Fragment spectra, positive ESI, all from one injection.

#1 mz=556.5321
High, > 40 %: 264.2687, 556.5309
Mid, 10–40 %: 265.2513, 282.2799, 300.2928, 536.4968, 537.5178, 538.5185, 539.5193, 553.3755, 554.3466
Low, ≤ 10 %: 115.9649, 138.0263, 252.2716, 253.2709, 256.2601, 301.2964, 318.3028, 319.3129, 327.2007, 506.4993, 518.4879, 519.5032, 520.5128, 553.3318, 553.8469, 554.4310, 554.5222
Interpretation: A weak lead: Cer 34:0;O3, C34H69NO4, [M+H]+. This scan alone may not settle the call. Confidence 0.59. It comes off at 13.1 min.
Annotated peaks: m/z 264.2687 C18H34N+; m/z 282.2799 C18H36NO+; m/z 318.3028 C18H40NO3+; m/z 520.5128 C34H66NO2+ (loss of 2 H2O); m/z 538.5185 C34H68NO3+ (loss of H2O); m/z 556.5309 C34H70NO4+ precursor

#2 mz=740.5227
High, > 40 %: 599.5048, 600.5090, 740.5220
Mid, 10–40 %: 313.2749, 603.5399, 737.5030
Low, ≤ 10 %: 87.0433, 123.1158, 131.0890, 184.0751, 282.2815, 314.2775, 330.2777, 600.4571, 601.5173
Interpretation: The ion is C41H75NO8P+. Class: Glycerophospholipids. This scan alone may not settle the call. Confidence 0.97. It comes off at 13.2 min.
Annotated peaks: m/z 87.0433 C4H7O2+; m/z 313.2749 C19H37O3+; m/z 599.5048 C39H67O4+; m/z 601.5173 C39H69O4+

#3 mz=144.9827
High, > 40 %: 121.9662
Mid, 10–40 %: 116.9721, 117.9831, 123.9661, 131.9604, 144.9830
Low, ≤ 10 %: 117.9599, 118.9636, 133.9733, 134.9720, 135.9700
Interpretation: Reads as inorganic or metal-containing ion. This scan alone may not settle the call. Confidence 0.78. It comes off at 12.5 min.

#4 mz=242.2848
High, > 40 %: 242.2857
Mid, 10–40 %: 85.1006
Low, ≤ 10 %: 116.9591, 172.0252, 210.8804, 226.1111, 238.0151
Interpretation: The ion is C16H36N+. It comes off at 12.4 min.

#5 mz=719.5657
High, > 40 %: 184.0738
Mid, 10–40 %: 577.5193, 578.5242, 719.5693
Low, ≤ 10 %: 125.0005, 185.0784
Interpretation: Likely formula C39H79N2O7P ([M+H]+, ion C39H80N2O7P+). Confidence 0.87. It comes off at 12.4 min.
Annotated peaks: m/z 125.0005 C2H6O4P+; m/z 184.0738 C5H15NO4P+; m/z 719.5693 C39H80N2O7P+ precursor

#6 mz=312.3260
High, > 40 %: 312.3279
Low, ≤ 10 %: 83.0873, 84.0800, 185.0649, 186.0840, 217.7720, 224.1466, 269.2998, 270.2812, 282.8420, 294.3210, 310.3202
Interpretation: Tentative composition C20H42NO+. It comes off at 12.4 min.

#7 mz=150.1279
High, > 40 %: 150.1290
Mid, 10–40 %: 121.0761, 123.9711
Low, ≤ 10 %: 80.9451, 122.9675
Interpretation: Tentative composition C10H16N+. It comes off at 12.5 min.

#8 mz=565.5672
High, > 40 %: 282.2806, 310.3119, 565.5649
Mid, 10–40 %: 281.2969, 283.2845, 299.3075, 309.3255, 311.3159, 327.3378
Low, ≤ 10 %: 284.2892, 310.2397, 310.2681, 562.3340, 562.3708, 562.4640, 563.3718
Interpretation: [M+H]+ of C36H72N2O2; a weak lead is N-[2-(hexadecanoylamino)ethyl]octadecanamide, CCCCCCCCCCCCCCCCCC(=O)NCCNC(=O)CCCCCCCCCCCCCCC or something close to it. Confidence 0.52. It comes off at 12.9 min.
Ranked candidates for C36H72N2O2 [M+H]+: 0.41 N-[2-(hexadecanoylamino)ethyl]octadecanamide, CCCCCCCCCCCCCCCCCC(=O)NCCNC(=O)CCCCCCCCCCCCCCC; 0.59 something else
Annotated peaks: m/z 281.2969 C18H37N2+; m/z 282.2806 C18H36NO+; m/z 299.3075 C18H39N2O+; m/z 309.3255 C20H41N2+; m/z 310.3119 C20H40NO+; m/z 327.3378 C20H43N2O+; m/z 565.5649 C36H73N2O2+ precursor

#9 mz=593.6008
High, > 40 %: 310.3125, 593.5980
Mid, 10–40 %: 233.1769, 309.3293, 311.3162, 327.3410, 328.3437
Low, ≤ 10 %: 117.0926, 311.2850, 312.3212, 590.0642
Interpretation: [M+H]+ of C38H76N2O2; a weak lead is CCCCCCCCCCCCCCCCCC(=O)NCCNC(=O)CCCCCCCCCCCCCCCCC or something close to it. This scan alone may not settle the call. Confidence 0.60. It comes off at 12.8 min.
Ranked candidates for C38H76N2O2 [M+H]+: 0.60 CCCCCCCCCCCCCCCCCC(=O)NCCNC(=O)CCCCCCCCCCCCCCCCC; 0.04 N-(2-aminoethyl)-N-octadecanoyloctadecanamide, CCCCCCCCCCCCCCCCCC(=O)N(CCN)C(=O)CCCCCCCCCCCCCCCCC; 0.36 something else
Annotated peaks: m/z 310.3125 C20H40NO+; m/z 593.5980 C38H77N2O2+ precursor

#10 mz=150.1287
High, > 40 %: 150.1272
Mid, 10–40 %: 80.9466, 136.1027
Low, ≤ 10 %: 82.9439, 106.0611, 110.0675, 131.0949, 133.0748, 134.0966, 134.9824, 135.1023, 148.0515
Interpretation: Tentative composition C10H16N+. This scan alone may not settle the call. It comes off at 13.2 min.

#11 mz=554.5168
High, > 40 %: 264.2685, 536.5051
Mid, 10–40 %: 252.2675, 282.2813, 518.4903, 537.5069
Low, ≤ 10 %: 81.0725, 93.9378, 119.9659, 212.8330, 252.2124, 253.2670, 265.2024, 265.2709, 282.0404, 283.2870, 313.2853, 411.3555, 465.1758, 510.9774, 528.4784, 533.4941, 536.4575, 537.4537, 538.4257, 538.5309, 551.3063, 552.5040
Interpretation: A weak lead: Cer 34:1;O3, C34H67NO4, [M+H]+. This scan alone may not settle the call. Confidence 0.67. It comes off at 13.2 min.
Annotated peaks: m/z 264.2685 C18H34N+; m/z 282.2813 C18H36NO+; m/z 536.5051 C34H66NO3+ (loss of H2O)

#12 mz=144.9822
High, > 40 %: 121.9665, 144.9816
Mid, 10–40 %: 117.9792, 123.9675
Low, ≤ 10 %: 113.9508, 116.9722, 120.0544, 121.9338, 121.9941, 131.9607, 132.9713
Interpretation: Reads as inorganic or metal-containing ion. Confidence 0.80. It comes off at 13.1 min.

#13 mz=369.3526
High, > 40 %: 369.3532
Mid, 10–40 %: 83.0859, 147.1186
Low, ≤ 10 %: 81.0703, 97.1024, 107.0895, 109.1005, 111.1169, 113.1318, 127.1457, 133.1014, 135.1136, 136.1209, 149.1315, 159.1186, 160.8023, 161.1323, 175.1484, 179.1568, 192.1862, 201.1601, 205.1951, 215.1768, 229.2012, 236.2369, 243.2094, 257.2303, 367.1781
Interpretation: The ion is C27H45+. It comes off at 13.1 min.

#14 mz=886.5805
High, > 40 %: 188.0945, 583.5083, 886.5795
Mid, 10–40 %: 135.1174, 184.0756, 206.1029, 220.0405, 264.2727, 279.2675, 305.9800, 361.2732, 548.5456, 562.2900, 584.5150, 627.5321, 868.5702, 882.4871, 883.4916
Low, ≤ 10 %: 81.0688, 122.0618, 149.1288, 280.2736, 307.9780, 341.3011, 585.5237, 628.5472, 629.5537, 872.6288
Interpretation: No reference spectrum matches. No formula scored well. Precursor loses H2O to 868.5702. Small ions: 149.1288 C6H17N2O2+, 135.1174 C10H15+. It comes off at 12.7 min.

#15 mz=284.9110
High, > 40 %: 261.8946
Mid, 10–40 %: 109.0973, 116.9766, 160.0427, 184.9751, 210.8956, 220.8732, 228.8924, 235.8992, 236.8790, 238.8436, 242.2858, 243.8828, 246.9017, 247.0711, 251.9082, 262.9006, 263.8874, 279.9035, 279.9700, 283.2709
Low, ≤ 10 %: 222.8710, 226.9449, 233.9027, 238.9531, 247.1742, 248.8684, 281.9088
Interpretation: Reads as inorganic or metal-containing ion. Confidence 0.65. It comes off at 13.2 min.

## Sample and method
Organism: Mus musculus
Instrument: Bruker impact HD (Q-TOF)
Preparation in this study: Tissue and biofluid extracts analysed by LC-MS/MS on a Bruker impact HD Q-TOF.
This injection: material: fetal intestine; treatment: poly(I:C) (maternal immune stimulation); time: embryonic day 17.5
Title: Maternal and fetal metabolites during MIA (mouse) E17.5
Keywords: Microbiome, pregnancy, fetomaternal
